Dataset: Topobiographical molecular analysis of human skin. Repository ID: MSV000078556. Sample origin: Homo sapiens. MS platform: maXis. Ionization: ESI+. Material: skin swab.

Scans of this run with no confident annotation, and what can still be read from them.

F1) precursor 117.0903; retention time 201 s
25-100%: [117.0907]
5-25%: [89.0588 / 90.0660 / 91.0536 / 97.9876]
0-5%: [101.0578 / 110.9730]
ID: Best ion formula, uncertain: C6H13O2+.
Assigned peaks: 89.0588 C4H9O2+ (C2H4 lost) | 101.0578 C5H9O2+ (CH4 lost) | 117.0907 precursor
Candidates for C6H12O2 [M+H]+, with the chance of each: 8% Ethyl isobutyrate, CCOC(=O)C(C)C | 5% 2-Methylvaleric Acid, CCCC(C)C(=O)O | 4% 2,2-dimethylbutyric acid, CCC(C)(C)C(=O)O | 4% Butyl acetate, CCCCOC(C)=O | 79% other

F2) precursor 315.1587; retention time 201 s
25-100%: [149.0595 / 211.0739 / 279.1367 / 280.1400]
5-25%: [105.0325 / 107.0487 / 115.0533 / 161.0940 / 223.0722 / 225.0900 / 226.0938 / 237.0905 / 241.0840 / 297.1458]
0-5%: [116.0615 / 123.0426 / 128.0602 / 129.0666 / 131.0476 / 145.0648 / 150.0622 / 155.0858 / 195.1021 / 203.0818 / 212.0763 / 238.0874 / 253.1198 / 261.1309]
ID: C19H23O4+; most likely C19H22O4 as [M+H]+. No structure assigned.
Assigned peaks: 105.0325 C7H5O+ | 107.0487 C7H7O+ | 115.0533 C9H7+ | 123.0426 C7H7O2+ | 149.0595 C9H9O2+ | 161.0940 C11H13O+ | 211.0739 C14H11O2+ | 225.0900 C15H13O2+ (C4H10O2 lost) | 237.0905 C16H13O2+ (C3H10O2 lost) | 241.0840 C15H13O3+ (C4H10O lost) | 253.1198 C17H17O2+ (C2H6O2 lost) | 279.1367 C19H19O2+ (2 H2O lost) | 297.1458 C19H21O3+ (H2O lost)

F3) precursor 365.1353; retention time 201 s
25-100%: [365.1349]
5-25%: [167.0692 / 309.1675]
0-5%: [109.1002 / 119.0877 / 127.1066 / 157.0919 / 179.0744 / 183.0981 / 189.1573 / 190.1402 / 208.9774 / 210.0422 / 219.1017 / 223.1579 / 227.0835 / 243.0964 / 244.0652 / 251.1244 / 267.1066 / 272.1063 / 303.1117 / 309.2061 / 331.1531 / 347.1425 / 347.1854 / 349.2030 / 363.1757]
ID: Composition C20H22NaO5+; not identified further. This ion alone may not settle the call.
